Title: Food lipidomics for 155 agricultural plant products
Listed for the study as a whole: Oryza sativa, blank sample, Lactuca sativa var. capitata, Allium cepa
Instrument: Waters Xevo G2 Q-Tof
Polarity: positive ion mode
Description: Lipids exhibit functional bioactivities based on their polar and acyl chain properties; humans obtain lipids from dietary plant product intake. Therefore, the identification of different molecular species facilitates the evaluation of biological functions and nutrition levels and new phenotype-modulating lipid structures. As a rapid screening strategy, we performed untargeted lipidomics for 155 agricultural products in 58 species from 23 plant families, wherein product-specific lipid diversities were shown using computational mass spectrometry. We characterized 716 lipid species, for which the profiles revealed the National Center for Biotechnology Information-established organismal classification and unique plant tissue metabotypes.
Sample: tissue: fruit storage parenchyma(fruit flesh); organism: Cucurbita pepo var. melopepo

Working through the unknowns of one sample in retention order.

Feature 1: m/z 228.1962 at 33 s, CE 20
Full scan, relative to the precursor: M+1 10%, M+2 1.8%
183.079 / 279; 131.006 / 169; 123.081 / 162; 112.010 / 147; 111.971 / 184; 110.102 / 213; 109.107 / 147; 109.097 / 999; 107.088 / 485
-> Ion formula probably C13H26NO2+. This scan alone may not settle the call. Some main peaks are unassigned, so the spectrum may be mixed.

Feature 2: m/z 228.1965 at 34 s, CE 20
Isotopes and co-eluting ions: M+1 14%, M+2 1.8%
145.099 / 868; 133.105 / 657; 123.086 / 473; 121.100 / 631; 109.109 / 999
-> Composition C13H26NO2+; not identified further. This scan alone may not settle the call. Some main peaks are unassigned, so the spectrum may be mixed.

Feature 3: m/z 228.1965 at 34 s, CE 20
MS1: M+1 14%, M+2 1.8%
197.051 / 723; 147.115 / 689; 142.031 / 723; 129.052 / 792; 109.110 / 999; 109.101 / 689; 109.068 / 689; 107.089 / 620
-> Composition C13H26NO2+; not identified further. This scan alone may not settle the call. Some main peaks are unassigned, so the spectrum may be mixed.

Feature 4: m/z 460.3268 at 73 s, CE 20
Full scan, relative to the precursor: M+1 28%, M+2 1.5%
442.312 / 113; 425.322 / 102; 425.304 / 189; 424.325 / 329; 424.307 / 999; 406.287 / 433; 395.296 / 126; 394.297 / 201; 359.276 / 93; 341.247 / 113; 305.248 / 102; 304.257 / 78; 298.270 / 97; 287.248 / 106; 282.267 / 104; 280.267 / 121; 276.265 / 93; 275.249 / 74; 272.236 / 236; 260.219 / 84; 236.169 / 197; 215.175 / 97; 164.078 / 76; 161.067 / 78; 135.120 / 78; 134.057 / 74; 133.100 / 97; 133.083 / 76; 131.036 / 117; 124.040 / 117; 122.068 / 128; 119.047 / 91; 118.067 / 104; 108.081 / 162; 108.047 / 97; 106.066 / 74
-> Precursor loses 2 H2O to 424.307, C6H12O6 to 280.267. No formula scored well. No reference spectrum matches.

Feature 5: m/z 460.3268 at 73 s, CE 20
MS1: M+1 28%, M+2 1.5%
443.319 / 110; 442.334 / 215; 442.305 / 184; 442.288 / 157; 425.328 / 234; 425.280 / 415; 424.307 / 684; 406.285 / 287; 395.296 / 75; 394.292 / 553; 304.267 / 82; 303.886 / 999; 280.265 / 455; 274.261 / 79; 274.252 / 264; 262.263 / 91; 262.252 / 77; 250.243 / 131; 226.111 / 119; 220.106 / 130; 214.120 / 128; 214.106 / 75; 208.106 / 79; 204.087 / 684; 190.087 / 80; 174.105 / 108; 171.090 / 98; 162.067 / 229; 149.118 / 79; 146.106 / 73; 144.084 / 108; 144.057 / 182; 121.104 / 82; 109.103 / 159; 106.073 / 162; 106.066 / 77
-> Precursor loses 2 H2O to 424.307, C6H12O6 to 280.265. No formula scored well. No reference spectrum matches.

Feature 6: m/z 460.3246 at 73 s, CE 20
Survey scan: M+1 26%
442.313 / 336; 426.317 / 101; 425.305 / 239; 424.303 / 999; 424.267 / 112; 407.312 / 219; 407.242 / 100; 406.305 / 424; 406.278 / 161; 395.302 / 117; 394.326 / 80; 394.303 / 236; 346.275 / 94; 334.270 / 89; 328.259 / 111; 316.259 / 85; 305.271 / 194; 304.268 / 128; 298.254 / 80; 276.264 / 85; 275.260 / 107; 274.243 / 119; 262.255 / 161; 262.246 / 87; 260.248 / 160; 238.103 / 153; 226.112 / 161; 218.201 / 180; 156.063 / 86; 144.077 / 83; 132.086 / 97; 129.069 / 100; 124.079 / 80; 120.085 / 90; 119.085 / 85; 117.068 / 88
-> Precursor loses H2O to 442.313, 2 H2O to 424.303. No formula scored well. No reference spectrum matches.

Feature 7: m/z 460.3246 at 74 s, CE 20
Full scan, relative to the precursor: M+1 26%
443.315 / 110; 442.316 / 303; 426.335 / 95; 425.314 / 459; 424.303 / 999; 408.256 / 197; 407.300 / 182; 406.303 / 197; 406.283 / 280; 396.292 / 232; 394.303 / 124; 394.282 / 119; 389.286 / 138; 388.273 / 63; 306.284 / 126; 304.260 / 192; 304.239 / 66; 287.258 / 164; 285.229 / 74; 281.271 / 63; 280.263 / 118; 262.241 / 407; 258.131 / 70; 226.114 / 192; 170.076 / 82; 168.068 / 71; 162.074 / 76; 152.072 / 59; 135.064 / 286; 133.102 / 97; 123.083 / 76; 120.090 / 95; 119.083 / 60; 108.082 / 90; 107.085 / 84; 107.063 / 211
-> Ion formula probably C24H46NO7+.
Peaks: 107.085 C8H11+; 108.082 C7H10N+; 133.102 C10H13+; 135.064 C5H11O4+; 152.072 C8H10NO2+; 258.131 C12H20NO5+; 280.263 C18H34NO+; 287.258 C17H35O3+; 388.273 C20H38NO6+; 394.282 C19H40NO7+; 406.283 C20H40NO7+; 407.300 C21H43O7+; 424.303 C24H42NO5+; 442.316 C24H44NO6+

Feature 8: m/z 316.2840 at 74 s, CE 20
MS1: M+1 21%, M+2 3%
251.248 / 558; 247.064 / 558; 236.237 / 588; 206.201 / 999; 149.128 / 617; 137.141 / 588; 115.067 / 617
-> Ion formula probably C18H38NO3+.

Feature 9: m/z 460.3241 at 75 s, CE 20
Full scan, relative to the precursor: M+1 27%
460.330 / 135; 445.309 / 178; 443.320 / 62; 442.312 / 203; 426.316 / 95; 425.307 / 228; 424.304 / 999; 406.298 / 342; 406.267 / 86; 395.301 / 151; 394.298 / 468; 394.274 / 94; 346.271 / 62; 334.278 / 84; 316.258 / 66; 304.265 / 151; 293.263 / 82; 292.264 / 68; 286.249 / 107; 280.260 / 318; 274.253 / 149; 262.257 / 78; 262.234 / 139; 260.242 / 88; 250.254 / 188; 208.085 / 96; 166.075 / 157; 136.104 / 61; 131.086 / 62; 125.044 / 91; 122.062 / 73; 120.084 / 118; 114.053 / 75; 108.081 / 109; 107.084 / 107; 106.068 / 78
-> Ion formula probably C24H46NO7+.
Peaks: 107.084 C8H11+; 108.081 C7H10N+; 114.053 C5H8NO2+; 122.062 C7H8NO+; 125.044 C3H9O5+; 131.086 C10H11+; 250.254 C17H32N+; 292.264 C19H34NO+; 394.298 C23H40NO4+; 406.298 C24H40NO4+; 424.304 C24H42NO5+; 442.312 C24H44NO6+; 460.330 C24H46NO7+ (precursor)

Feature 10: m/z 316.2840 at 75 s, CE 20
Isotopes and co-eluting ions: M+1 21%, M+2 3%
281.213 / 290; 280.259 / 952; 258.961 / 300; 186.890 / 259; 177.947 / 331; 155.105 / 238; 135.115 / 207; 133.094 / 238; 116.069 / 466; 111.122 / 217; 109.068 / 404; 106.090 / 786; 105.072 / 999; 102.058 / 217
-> Ion formula probably C18H38NO3+. This scan alone may not settle the call. Some main peaks are unassigned, so the spectrum may be mixed.

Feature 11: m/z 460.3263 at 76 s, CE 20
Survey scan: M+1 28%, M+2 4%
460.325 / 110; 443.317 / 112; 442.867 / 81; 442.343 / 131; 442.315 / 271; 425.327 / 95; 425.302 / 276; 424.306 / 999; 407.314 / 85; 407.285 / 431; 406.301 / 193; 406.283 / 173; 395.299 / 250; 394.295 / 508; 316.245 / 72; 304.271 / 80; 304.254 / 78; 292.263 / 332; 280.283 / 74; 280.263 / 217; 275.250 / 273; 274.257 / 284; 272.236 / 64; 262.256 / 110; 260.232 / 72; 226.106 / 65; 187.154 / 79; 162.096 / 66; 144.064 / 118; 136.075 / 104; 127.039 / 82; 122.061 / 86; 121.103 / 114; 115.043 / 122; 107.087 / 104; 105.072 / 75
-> Precursor loses H2O to 442.315, 2 H2O to 424.306, C6H12O6 to 280.263. Small ions: 121.103 C9H13+, 107.087 C8H11+. No formula scored well. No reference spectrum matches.

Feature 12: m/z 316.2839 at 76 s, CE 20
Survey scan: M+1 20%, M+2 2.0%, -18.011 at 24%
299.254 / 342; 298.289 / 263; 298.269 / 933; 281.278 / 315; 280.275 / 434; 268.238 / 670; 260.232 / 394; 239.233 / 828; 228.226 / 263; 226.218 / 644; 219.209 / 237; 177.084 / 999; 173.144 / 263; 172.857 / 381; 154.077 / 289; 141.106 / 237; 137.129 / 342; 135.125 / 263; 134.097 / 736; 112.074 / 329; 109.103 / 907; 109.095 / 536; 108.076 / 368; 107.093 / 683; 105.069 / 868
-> Ion formula probably C18H38NO3+. This scan alone may not settle the call. Some main peaks are unassigned, so the spectrum may be mixed.

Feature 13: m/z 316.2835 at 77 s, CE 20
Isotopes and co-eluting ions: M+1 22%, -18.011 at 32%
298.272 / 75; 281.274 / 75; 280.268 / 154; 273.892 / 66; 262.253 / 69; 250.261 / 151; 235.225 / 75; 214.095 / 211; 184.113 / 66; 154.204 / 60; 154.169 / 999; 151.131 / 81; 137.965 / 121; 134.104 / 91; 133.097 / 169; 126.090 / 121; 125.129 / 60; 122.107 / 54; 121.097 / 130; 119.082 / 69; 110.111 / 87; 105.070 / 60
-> Ion formula probably C18H38NO3+. This scan alone may not settle the call. Some main peaks are unassigned, so the spectrum may be mixed.

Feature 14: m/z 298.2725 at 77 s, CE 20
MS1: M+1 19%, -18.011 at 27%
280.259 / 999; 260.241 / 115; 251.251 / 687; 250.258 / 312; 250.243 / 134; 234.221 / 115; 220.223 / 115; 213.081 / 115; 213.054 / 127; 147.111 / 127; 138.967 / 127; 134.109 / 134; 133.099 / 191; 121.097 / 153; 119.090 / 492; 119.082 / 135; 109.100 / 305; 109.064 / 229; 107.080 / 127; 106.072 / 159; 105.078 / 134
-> Ion formula probably C18H36NO2+. Some main peaks are unassigned, so the spectrum may be mixed.

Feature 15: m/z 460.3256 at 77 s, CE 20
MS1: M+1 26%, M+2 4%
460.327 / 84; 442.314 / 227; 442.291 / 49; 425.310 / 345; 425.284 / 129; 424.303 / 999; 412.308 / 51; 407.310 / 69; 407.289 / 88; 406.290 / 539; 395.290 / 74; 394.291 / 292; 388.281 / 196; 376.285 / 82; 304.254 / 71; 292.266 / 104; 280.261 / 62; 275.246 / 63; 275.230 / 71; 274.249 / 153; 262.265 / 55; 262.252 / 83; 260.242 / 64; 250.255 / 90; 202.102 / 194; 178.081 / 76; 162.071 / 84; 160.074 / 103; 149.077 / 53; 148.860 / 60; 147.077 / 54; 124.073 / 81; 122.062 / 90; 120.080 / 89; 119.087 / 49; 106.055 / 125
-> Ion formula probably C24H46NO7+.
Peaks: 119.087 C9H11+; 120.080 C8H10N+; 160.074 C10H10NO+; 250.255 C17H32N+; 262.252 C18H32N+; 280.261 C18H34NO+; 292.266 C19H34NO+; 376.285 C23H38NO3+; 412.308 C23H42NO5+; 424.303 C24H42NO5+; 442.314 C24H44NO6+; 460.327 C24H46NO7+ (precursor)

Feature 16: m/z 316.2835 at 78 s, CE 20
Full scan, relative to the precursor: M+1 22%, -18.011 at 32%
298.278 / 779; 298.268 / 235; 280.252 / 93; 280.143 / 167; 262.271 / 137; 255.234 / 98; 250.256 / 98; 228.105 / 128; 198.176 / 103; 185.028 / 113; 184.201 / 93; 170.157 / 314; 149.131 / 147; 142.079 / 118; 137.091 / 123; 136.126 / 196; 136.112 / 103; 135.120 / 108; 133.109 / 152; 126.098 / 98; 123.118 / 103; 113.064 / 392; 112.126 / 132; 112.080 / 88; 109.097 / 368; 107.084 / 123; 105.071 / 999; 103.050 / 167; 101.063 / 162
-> Ion formula probably C18H38NO3+. This scan alone may not settle the call. Some main peaks are unassigned, so the spectrum may be mixed.
